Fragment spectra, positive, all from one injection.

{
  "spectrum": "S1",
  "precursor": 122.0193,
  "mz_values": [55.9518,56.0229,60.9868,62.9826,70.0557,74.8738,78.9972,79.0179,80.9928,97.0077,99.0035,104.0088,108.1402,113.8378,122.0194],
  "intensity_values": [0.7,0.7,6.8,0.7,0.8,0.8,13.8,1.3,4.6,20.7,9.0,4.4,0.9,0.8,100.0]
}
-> Neutral losses: H2O to 104.0088. Eluted at 4.3 min.

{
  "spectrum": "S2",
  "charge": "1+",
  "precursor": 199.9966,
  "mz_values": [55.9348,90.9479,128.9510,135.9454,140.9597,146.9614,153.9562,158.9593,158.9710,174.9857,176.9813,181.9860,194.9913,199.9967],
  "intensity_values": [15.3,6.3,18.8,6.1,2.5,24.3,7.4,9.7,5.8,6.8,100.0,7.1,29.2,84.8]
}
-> Reads as inorganic or metal-containing ion. Estimated probability 0.80. Eluted at 4.3 min.

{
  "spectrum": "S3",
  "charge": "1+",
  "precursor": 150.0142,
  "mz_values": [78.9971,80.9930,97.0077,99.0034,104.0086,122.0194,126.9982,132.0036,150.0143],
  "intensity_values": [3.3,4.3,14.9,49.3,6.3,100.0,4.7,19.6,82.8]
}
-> Neutral losses: H2O to 132.0036, CO to 122.0194. Eluted at 4.4 min.

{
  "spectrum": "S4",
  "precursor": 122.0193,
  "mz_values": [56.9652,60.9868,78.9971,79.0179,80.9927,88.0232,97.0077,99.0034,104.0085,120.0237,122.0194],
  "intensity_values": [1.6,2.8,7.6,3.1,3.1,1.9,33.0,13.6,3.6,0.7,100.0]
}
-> Neutral losses: H2O to 104.0085. Eluted at 4.4 min.

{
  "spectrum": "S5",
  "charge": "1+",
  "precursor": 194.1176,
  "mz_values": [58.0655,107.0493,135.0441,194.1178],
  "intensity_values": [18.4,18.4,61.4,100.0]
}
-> Ion C11H16NO2+, likely [M]+ of C11H16NO2; structure open. Estimated probability 0.88. Eluted at 4.4 min.
Fragment ions: 194.1178 = C11H16NO2+ precursor; 135.0441 = C8H7O2+; 107.0493 = C7H7O+; 58.0655 = C3H8N+
Ranked candidates for C11H16NO2 [M]+: (4-carboxyphenyl)methyl-trimethylazanium, C[N+](C)(C)Cc1ccc(C(=O)O)cc1, p=53%; (3-carboxyphenyl)methyl-trimethylazanium, C[N+](C)(C)Cc1cccc(C(=O)O)c1, p=6%; none of these, p=41%

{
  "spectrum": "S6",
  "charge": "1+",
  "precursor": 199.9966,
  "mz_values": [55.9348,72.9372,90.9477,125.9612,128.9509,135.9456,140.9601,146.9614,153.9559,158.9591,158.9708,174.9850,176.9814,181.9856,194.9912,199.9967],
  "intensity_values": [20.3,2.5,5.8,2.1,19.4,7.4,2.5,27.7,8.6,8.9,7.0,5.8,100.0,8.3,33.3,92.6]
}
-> Reads as inorganic or metal-containing ion. Estimated probability 0.80. Eluted at 4.5 min.

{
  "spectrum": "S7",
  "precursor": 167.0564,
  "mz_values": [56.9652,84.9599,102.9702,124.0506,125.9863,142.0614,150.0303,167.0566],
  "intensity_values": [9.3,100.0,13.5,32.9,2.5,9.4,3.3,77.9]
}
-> Ion C6H7N4O2+, likely [M+H]+ of C6H6N4O2; structure open. Some main peaks are unassigned, so the spectrum may be mixed. Eluted at 4.5 min.

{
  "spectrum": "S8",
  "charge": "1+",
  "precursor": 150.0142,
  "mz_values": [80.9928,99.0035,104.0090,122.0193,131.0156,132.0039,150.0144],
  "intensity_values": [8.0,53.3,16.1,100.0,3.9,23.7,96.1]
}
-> Neutral losses: H2O to 132.0039, CO to 122.0193, CH2O2 to 104.0090. Eluted at 4.5 min.

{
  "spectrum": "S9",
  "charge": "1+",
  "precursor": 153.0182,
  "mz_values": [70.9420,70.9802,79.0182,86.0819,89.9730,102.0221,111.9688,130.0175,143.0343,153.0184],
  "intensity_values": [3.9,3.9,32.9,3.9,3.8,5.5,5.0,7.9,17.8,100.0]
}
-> Tentatively Gallic acid, O=C(O)c1cc(O)c(O)c(O)c1 or a related isomer (C7H6O5, [M+H-H2O]+). Eluted at 4.5 min.

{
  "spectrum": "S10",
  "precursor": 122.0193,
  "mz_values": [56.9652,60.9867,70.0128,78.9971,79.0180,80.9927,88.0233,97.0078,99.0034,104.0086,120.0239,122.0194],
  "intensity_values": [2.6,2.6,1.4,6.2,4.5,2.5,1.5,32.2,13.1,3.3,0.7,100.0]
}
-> Neutral losses: H2O to 104.0086. Eluted at 4.5 min.

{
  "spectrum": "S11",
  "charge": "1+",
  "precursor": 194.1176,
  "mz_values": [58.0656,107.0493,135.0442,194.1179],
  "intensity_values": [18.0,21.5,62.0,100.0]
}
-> Ion C11H16NO2+, likely [M]+ of C11H16NO2; structure open. Estimated probability 0.88. Eluted at 4.6 min.
Fragment ions: 194.1179 = C11H16NO2+ precursor; 135.0442 = C8H7O2+; 107.0493 = C7H7O+; 58.0656 = C3H8N+
Ranked candidates for C11H16NO2 [M]+: (4-carboxyphenyl)methyl-trimethylazanium, C[N+](C)(C)Cc1ccc(C(=O)O)cc1, p=52%; (3-carboxyphenyl)methyl-trimethylazanium, C[N+](C)(C)Cc1cccc(C(=O)O)c1, p=6%; none of these, p=42%

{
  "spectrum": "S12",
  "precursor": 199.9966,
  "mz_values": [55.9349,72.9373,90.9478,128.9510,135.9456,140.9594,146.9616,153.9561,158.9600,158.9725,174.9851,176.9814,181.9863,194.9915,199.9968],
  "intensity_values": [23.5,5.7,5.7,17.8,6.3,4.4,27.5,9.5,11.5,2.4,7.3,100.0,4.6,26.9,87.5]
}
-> Reads as inorganic or metal-containing ion. Estimated probability 0.80. Eluted at 4.6 min.

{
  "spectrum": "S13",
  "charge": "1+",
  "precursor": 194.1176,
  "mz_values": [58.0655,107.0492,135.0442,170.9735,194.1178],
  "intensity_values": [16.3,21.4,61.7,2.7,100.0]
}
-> Ion C11H16NO2+, likely [M]+ of C11H16NO2; structure open. Estimated probability 0.88. Eluted at 4.7 min.
Fragment ions: 194.1178 = C11H16NO2+ precursor; 135.0442 = C8H7O2+; 107.0492 = C7H7O+; 58.0655 = C3H8N+
Ranked candidates for C11H16NO2 [M]+: (4-carboxyphenyl)methyl-trimethylazanium, C[N+](C)(C)Cc1ccc(C(=O)O)cc1, p=52%; (3-carboxyphenyl)methyl-trimethylazanium, C[N+](C)(C)Cc1cccc(C(=O)O)c1, p=6%; none of these, p=42%

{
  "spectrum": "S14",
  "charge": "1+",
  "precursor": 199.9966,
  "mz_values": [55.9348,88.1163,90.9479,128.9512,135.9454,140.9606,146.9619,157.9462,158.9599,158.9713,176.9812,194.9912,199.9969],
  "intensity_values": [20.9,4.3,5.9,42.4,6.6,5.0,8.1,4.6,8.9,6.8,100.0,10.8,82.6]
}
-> Reads as inorganic or metal-containing ion. Estimated probability 0.80. Eluted at 4.8 min.

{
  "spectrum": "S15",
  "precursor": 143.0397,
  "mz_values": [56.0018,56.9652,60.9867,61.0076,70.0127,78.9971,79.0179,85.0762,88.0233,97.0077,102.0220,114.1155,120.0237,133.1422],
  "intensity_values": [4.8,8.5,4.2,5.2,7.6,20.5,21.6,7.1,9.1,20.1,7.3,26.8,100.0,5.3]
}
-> Unknown. Eluted at 4.8 min.

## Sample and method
Organism or sample type: Camellia sinensis
Instrument: Thermo Q-Exactive Focus
Sample: treatment: Qingzhuan brick tea; factory: Hubei Zhaoliqiao Tea Factory Co. Ltd; material: dark tea leaves; time: 1 years storage
Study: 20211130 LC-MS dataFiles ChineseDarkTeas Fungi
Tags: Chinese dark teas, fungi
